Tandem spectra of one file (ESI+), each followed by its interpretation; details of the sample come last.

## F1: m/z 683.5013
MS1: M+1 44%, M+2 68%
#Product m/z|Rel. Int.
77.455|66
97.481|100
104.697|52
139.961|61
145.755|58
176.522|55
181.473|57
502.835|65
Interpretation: Ion formula C41H72KO5+; adduct and structure open. This ion alone may not settle the call. Much of the strong signal is not assigned to this ion. It comes off at 11.7 min. Collision energy 25.

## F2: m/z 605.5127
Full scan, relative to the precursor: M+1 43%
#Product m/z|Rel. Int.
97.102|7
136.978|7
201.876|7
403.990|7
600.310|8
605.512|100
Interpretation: Reads as inorganic or metal-containing ion. Confidence 0.65. It comes off at 12.2 min. Collision energy 25.

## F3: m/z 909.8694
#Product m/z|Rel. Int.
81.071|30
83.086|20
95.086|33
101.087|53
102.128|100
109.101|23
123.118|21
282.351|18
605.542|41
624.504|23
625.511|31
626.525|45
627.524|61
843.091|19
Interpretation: Ion formula probably C57H114NO6+. What was isolated is the M+1 isotope of that ion. The spectrum may be mixed. It comes off at 16.7 min. Collision energy 25.

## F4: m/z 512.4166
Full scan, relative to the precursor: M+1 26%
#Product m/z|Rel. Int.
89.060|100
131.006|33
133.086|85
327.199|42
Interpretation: Ion formula probably C26H58NO8+. Confidence 0.61. It comes off at 14.2 min. Collision energy 25.
Assigned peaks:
89.060: C4H9O2+
133.086: C6H13O3+
Ranked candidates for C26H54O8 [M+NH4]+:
Dodecylheptaglycol, CCCCCCCCCCCCOCCOCCOCCOCCOCCOCCOCCO (35%)
CCCCCCOCCOCCOCCOCCOCCOCCOCCOCCCCCC (3%)
something else (62%)

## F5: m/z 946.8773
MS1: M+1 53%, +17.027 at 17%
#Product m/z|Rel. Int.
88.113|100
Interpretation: Ion formula probably C60H116NO6+. A better scan would help confirm this. Confidence 0.70. It comes off at 16.6 min. Collision energy 25.

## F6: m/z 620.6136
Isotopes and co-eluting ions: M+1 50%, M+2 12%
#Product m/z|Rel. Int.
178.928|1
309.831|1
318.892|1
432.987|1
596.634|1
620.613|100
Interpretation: Reads as inorganic or metal-containing ion. Confidence 0.65. It comes off at 17.5 min. Collision energy 25.

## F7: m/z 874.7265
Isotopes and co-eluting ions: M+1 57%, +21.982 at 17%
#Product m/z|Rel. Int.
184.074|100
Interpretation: Ion C50H101NO8P+, likely [M+H]+ of C50H100NO8P; structure open. Class: Glycerophospholipids. Confidence 0.89. It comes off at 14.8 min. Collision energy 25.
Assigned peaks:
184.074: C5H15NO4P+

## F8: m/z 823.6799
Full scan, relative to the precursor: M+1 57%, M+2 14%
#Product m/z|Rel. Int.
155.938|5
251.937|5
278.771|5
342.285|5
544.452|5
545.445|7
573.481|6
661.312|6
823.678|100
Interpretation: Ion formula probably C51H92NaO6+. A better scan would help confirm this. It comes off at 15.7 min. Collision energy 25.

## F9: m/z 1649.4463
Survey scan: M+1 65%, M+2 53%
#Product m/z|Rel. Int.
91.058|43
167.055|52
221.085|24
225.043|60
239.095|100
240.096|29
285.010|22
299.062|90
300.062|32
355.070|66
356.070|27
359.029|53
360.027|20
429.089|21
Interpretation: Reads as siloxane background ion. Confidence 0.95. It comes off at 16.6 min. Collision energy 25.

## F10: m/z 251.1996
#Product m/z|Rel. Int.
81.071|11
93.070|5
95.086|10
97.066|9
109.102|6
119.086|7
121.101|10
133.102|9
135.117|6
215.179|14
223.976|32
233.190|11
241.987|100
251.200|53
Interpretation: Ion formula C16H27O2+; adduct and structure open. It comes off at 16.3 min. Collision energy 25.

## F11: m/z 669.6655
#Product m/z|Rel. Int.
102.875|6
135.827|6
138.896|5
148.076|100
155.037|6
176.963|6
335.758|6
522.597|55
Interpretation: Reads as inorganic or metal-containing ion. Confidence 0.65. The spectrum may be mixed. It comes off at 12.0 min. Collision energy 25.

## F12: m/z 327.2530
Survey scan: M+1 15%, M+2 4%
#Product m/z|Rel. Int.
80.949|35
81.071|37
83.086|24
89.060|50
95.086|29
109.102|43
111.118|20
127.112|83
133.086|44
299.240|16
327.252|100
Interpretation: Low-mass fragments fit 127.112 C8H15O+, 111.118 C8H15+, 109.102 C8H13+, 95.086 C7H11+, 89.060 C4H9O2+, 83.086 C6H11+, 81.071 C6H9+. Often a marker: 89.060 (polyethylene glycol unit); isomers are possible. It comes off at 18.4 min. Collision energy 25.

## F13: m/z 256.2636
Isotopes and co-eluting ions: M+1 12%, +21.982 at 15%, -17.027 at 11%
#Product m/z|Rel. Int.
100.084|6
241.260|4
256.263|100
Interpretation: Ion formula probably C16H34NO+. This ion alone may not settle the call. It comes off at 13.7 min. Collision energy 25.

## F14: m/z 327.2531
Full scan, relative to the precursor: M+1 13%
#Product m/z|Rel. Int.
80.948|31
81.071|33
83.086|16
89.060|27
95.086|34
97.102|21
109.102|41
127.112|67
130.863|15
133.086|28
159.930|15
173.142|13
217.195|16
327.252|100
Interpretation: Ranked ion formulas (unconfirmed): C19H35O4+, score 0.75. If right, neutral C19H34O4, [M+H]+. If C19H35O4+: fragments: 127.112 C8H15O+, 109.102 C8H13+, 97.102 C7H13+, 95.086 C7H11+, 83.086 C6H11+, 81.071 C6H9+. It comes off at 18.0 min. Collision energy 25.

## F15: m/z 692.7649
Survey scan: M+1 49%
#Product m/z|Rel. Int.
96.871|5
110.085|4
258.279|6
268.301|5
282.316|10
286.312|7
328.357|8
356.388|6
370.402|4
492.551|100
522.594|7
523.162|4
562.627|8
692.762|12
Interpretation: Ranked ion formulas (unconfirmed): C47H98NO+, score 0.76. If right, neutral C47H94O, [M+NH4]+. If C47H98NO+: assigned ions: 492.551 C34H70N+, 286.312 C18H40NO+, 282.316 C19H40N+, 268.301 C18H38N+. It comes off at 18.2 min. Collision energy 25.

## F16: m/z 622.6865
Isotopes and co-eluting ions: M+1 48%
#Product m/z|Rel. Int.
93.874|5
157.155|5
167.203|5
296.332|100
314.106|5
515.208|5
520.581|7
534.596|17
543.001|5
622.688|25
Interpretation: Ranked ion formulas (unconfirmed): C42H88NO+, score 0.65. It comes off at 17.8 min. Collision energy 25.

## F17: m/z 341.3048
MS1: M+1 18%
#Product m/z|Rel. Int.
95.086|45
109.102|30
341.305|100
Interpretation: Tentatively the lipid MG 18:0 (C21H42O4, [M+H-H2O]+). A better scan would help confirm this. Confidence 0.56. It comes off at 12.7 min. Collision energy 25.
Assigned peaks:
95.086: C7H11+
109.102: C8H13+
341.305: C21H41O3+ (precursor)

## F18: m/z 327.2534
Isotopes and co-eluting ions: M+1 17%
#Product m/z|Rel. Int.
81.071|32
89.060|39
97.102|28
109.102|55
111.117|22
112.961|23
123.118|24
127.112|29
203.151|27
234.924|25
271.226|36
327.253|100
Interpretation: Ion formula probably C19H35O4+. Confidence 0.82. It comes off at 12.3 min. Collision energy 25.
Assigned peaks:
81.071: C6H9+
97.102: C7H13+
109.102: C8H13+
111.117: C8H15+
123.118: C9H15+
127.112: C8H15O+
327.253: C19H35O4+ (precursor)

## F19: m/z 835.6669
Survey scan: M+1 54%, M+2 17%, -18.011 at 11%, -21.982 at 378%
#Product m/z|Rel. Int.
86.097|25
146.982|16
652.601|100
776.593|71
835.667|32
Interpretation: Ion formula C47H93N2NaO6P+; adduct and structure open. It comes off at 11.6 min. Collision energy 25.

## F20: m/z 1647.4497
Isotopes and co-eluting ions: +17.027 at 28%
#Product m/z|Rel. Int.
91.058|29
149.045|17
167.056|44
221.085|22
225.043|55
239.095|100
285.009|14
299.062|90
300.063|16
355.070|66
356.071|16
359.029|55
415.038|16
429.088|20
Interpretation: Reads as siloxane background ion. Confidence 0.95. It comes off at 16.6 min. Collision energy 25.

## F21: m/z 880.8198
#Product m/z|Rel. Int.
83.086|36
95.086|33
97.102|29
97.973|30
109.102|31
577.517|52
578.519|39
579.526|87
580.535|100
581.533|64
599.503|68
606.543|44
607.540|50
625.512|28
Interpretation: Low-mass fragments fit 109.102 C8H13+, 97.102 C7H13+, 95.086 C7H11+, 83.086 C6H11+. It comes off at 16.6 min. Collision energy 25.

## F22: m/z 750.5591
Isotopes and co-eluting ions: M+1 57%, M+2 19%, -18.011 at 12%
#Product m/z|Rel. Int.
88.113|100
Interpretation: Low-mass fragments fit 88.113 C5H14N+. Ranked ion formulas (unconfirmed): C47H77NO4P+, score 0.12. It comes off at 15.7 min. Collision energy 25.

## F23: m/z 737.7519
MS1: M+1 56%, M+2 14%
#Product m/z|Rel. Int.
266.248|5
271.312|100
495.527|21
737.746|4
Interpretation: Ranked ion formulas (unconfirmed): C47H97N2O3+, score 0.13. It comes off at 14.8 min. Collision energy 25.

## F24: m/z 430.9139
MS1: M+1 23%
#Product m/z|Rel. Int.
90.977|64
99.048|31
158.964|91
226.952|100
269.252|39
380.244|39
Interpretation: Reads as inorganic or metal-containing ion. Confidence 0.80. It comes off at 13.2 min. Collision energy 25.

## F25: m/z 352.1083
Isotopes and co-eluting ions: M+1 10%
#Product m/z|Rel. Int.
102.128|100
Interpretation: Low-mass fragments fit 102.128 C6H16N+. Ranked ion formulas (unconfirmed): C9H22NO13+, score 0.47. It comes off at 15.2 min. Collision energy 25.

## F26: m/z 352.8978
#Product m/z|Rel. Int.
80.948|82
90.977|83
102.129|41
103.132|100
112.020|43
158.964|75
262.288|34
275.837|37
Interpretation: Probably not a sample metabolite as such: salt cluster ion, C4O4ClF6Na4+. Confidence 0.81. It comes off at 13.9 min. Collision energy 25.

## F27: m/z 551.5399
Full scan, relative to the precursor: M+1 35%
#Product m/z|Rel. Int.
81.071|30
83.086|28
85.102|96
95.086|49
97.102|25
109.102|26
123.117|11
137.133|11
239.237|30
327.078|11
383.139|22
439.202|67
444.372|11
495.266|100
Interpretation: Ion formula C36H71O3+; adduct and structure open. Confidence 0.97. It comes off at 17.1 min. Collision energy 25.
Assigned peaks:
81.071: C6H9+
83.086: C6H11+
85.102: C6H13+
95.086: C7H11+
97.102: C7H13+
109.102: C8H13+
123.117: C9H15+
137.133: C10H17+

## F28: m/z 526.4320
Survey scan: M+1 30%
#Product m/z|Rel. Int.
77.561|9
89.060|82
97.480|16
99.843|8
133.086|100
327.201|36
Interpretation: Ion C27H60NO8+, likely [M+NH4]+ of C27H56O8; structure open. Class: Organooxygen compounds. Confidence 0.98. It comes off at 18.0 min. Collision energy 25.
Ranked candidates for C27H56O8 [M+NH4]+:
CCCCCCCCCCCCCOCCOCCOCCOCCOCCOCCOCCO (30%)
CC(C)CCCCCCCCCCOCCOCCOCCOCCOCCOCCOCCO (7%)
CCCCCCCCCCCC(C)OCCOCCOCCOCCOCCOCCOCCO (in silico) (4%)
something else (59%)

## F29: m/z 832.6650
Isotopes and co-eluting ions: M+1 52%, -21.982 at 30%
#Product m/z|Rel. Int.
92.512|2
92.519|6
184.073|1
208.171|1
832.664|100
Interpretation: Ion formula C48H91NNaO8+; adduct and structure open. This ion alone may not settle the call. It comes off at 11.9 min. Collision energy 25.

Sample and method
Source: Homo sapiens
Acquired on: Thermo Q Exactive Orbitrap
Run details: blank or medium control
Medium: DMEM with 10% fetal bovine serum
Method: positive ion mode
Extract: methanol-chloroform lipid extraction
Material: renal cancer cells
Strain: RCC4
Genotype: control shRNA (shNC)
Project: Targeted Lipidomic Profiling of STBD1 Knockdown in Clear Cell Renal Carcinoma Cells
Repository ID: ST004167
